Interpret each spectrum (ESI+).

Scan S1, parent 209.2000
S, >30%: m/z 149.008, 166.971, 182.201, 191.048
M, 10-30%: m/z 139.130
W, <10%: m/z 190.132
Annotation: Tentative composition C13H25N2+. This scan alone may not settle the call. Much of the strong signal is not assigned to this ion. Eluted at 1797 s.

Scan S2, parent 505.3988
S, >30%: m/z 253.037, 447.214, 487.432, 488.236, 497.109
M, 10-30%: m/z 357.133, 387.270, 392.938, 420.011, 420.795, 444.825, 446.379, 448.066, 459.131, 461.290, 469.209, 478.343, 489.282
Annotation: Tentative composition C30H53N2O4+. This scan alone may not settle the call. Much of the strong signal is not assigned to this ion. Eluted at 1762 s.

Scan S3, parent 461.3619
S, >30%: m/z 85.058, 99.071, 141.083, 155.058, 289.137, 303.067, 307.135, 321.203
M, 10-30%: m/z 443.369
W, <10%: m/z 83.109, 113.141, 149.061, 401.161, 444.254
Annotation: Tentative composition C29H49O4+. This ion alone may not settle the call. Much of the strong signal is not assigned to this ion. Eluted at 1840 s.

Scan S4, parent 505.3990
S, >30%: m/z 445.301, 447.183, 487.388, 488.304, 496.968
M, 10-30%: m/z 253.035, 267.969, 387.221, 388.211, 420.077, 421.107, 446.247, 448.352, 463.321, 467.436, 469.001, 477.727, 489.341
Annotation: Tentative composition C30H53N2O4+. This scan alone may not settle the call. Eluted at 1783 s.

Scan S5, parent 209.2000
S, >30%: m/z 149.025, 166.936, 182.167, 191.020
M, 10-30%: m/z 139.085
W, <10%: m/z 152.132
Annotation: Tentative composition C13H25N2+. This scan alone may not settle the call. Much of the strong signal is not assigned to this ion. Eluted at 1745 s.

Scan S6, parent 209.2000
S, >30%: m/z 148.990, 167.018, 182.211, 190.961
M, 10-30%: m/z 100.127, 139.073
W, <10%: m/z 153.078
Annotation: Tentative composition C13H25N2+. This scan alone may not settle the call. Much of the strong signal is not assigned to this ion. Eluted at 1787 s.

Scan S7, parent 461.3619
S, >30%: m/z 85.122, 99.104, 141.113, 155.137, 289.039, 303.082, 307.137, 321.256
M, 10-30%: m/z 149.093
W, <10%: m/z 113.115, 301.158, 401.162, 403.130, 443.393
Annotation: Tentative composition C29H49O4+. This ion alone may not settle the call. Much of the strong signal is not assigned to this ion. Eluted at 1768 s.

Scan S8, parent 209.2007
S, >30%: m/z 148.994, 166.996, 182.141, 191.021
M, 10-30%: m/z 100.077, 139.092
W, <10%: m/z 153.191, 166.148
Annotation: Likely siloxane background ion. This scan alone may not settle the call. Eluted at 1808 s.

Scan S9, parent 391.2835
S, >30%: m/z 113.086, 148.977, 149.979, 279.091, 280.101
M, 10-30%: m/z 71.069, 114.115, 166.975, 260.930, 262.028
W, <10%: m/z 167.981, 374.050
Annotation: Tentative composition C24H39O4+. This scan alone may not settle the call. Much of the strong signal is not assigned to this ion. Eluted at 1812 s.

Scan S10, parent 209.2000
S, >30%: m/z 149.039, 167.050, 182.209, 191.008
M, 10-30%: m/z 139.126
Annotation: Likely siloxane background ion. This scan alone may not settle the call. Eluted at 1818 s.

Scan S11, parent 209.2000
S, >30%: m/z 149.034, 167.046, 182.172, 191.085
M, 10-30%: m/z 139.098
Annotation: Tentative composition C13H25N2+. This scan alone may not settle the call. Much of the strong signal is not assigned to this ion. Eluted at 1766 s.

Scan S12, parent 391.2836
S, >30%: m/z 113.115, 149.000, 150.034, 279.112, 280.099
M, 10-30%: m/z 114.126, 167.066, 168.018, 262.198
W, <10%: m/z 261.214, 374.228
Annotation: Tentative composition C24H39O4+. This scan alone may not settle the call. Much of the strong signal is not assigned to this ion. Eluted at 1729 s.

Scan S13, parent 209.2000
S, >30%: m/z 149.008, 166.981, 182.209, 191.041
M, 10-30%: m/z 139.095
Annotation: Likely siloxane background ion. This scan alone may not settle the call. Eluted at 1849 s.

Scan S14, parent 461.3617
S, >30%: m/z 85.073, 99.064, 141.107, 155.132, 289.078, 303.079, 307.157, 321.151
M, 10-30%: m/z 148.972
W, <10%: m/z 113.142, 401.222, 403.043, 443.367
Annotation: Tentative composition C29H49O4+. This ion alone may not settle the call. Much of the strong signal is not assigned to this ion. Eluted at 1747 s.

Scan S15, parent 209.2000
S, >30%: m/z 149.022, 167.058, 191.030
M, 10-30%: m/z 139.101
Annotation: Tentative composition C13H25N2+. This scan alone may not settle the call. Much of the strong signal is not assigned to this ion. Eluted at 1734 s.

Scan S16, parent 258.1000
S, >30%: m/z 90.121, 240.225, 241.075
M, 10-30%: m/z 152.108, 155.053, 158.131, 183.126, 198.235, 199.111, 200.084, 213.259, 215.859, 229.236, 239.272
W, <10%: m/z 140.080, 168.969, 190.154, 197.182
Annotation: Losses from the precursor: NH3 to 241.075. Fragments with one fitting formula: 152.108 C9H14NO+. No formula scored well. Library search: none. Eluted at 1806 s.

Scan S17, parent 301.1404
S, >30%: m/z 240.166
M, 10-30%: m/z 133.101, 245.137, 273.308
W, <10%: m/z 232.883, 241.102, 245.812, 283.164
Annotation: The ion is C16H22NaO4+. This ion alone may not settle the call. Eluted at 1776 s.

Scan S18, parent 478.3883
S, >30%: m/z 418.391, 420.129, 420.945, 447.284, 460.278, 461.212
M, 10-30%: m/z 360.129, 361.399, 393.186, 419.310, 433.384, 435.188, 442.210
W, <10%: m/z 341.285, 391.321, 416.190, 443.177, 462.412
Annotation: Tentative composition C29H52NO4+. This scan alone may not settle the call. Much of the strong signal is not assigned to this ion. Eluted at 1743 s.

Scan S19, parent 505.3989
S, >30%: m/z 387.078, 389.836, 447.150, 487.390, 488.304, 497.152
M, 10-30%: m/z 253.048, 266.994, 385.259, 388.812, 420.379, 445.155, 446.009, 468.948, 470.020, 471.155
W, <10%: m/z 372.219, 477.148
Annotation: Tentative composition C30H53N2O4+. This scan alone may not settle the call. Much of the strong signal is not assigned to this ion. Eluted at 1793 s.

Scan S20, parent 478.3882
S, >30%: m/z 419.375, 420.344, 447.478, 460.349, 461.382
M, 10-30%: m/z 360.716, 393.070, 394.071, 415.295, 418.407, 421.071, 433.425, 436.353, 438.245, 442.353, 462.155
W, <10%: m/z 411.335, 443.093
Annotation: Tentative composition C29H52NO4+. This scan alone may not settle the call. Eluted at 1764 s.

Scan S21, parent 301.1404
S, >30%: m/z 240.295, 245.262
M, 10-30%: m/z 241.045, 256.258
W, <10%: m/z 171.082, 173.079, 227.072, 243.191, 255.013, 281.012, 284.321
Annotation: The ion is C16H22NaO4+. This ion alone may not settle the call. Eluted at 1766 s.

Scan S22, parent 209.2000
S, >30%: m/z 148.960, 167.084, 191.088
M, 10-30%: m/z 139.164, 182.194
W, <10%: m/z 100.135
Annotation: Likely siloxane background ion. This scan alone may not settle the call. Eluted at 1839 s.

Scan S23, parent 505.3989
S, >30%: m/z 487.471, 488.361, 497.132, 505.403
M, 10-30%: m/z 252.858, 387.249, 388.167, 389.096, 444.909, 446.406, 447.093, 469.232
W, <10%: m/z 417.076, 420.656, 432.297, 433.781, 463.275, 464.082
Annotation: Tentative composition C30H53N2O4+. This scan alone may not settle the call. Much of the strong signal is not assigned to this ion. Eluted at 1804 s.

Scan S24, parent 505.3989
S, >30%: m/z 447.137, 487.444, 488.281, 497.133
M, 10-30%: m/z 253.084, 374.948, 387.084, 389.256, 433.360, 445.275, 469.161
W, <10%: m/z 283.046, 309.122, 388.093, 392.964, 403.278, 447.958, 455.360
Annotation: Tentative composition C30H53N2O4+. This scan alone may not settle the call. Much of the strong signal is not assigned to this ion. Eluted at 1741 s.

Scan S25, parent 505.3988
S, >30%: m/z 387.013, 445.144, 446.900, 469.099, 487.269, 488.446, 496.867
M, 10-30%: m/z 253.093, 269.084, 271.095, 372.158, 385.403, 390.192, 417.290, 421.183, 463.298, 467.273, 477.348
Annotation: Tentative composition C30H53N2O4+. This scan alone may not settle the call. Much of the strong signal is not assigned to this ion. Eluted at 1835 s.

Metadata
Acquired on: LTQ Velos ETD
Study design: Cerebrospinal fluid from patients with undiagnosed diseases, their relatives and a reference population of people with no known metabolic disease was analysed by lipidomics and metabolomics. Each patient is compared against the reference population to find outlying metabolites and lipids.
Run type: blank
Method: LC-MS/MS lipidomics, positive mode
Data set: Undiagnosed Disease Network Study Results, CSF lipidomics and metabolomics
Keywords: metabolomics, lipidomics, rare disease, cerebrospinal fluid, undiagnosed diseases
